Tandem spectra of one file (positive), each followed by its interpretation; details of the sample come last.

{"Title": "S1", "PrecursorMz": 598.4893, "mz_values": [87.0440, 89.0596, 90.9764, 103.0390, 117.0910, 133.0860, 158.9641, 177.1126, 211.2063, 371.2290], "intensity_values": [17, 100, 10, 11, 7, 72, 11, 14, 15, 45], "annotation": ["C4H7O2+", "", "", "C4H7O3+", "C6H13O2+", "", "", "", "C14H27O+", ""]}
C31H68NO9+; most likely C31H64O9 as [M+NH4]+. No structure assigned. (p = 0.89). Retention 12.9 min.
Structure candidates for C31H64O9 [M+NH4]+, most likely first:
  CCCCCCCCCCCCCCCOCCOCCOCCOCCOCCOCCOCCOCCO, p=26%
  CCCCCCCCCCCCCC(C)OCCOCCOCCOCCOCCOCCOCCOCCO (in silico), p=5%
  CC(C)CCCC(C)CCCC(C)CCOCCOCCOCCOCCOCCOCCOCCOCCO, p=4%
  none of these, p=65%

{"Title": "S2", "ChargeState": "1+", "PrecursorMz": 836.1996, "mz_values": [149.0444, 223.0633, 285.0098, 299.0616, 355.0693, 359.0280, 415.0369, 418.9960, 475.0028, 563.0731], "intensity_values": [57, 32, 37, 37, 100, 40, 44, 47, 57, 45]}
Low-mass fragments fit 149.0444 C5H9O5+. Retention 12.9 min.

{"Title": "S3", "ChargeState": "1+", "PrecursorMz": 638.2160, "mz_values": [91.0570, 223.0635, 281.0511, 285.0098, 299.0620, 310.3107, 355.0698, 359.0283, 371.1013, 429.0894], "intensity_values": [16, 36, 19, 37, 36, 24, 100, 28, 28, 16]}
Unassigned. Retention 13.3 min.

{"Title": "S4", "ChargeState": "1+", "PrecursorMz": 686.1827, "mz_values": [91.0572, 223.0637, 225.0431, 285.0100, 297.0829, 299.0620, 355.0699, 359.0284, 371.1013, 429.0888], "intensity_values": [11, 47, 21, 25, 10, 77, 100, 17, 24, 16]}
Reads as siloxane background ion. (p = 0.95). Retention 13.4 min.

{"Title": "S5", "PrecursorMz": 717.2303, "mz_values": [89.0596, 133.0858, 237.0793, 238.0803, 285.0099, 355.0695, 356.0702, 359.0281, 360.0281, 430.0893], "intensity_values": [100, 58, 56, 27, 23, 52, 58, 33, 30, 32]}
Low-mass fragments fit 89.0596 C4H9O2+. Possible markers: 89.0596 (polyethylene glycol unit). Retention 13.4 min.

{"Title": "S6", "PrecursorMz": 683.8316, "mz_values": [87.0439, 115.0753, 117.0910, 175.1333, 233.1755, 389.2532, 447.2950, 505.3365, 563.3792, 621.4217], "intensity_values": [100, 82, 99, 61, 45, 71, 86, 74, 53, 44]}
Low-mass fragments fit 117.0910 C6H13O2+, 115.0753 C6H11O2+, 87.0439 C4H7O2+. Retention 13.5 min.

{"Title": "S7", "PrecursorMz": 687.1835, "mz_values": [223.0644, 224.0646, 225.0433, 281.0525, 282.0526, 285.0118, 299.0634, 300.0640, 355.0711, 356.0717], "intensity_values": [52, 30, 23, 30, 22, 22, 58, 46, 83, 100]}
Unassigned. Retention 13.5 min.

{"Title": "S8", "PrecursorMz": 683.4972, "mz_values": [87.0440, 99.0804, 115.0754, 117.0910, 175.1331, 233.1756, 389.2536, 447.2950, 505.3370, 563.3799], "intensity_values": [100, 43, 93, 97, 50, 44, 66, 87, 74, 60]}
Low-mass fragments fit 117.0910 C6H13O2+, 115.0754 C6H11O2+, 99.0804 C6H11O+, 87.0440 C4H7O2+. Retention 13.5 min.

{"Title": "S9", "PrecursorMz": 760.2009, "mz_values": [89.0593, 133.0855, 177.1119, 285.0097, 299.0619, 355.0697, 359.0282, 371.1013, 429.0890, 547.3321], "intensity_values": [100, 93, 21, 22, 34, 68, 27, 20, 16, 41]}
Low-mass fragments fit 89.0593 C4H9O2+. Possible markers: 89.0593 (polyethylene glycol unit). Retention 13.9 min.

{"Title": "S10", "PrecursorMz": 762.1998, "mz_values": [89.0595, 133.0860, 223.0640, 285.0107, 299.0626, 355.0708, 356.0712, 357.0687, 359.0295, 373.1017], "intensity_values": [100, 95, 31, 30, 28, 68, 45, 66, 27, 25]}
Low-mass fragments fit 89.0595 C4H9O2+. Possible markers: 89.0595 (polyethylene glycol unit). Retention 13.9 min.

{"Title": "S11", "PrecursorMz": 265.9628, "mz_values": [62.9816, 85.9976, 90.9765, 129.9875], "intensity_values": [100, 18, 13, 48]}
Reads as inorganic or metal-containing ion. (p = 0.80). Retention 13.9 min.

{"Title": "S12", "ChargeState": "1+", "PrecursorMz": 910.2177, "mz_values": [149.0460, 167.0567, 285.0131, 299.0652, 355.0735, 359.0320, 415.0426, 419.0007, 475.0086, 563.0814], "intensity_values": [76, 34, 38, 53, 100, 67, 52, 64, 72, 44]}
Low-mass fragments fit 167.0567 C6H7N4O2+, 149.0460 C6H5N4O+. Retention 14.0 min.

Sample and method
Acquired on: Orbitrap ID-X
Run type: blank
Method: Orbitrap ID-X LC-MS/MS
Data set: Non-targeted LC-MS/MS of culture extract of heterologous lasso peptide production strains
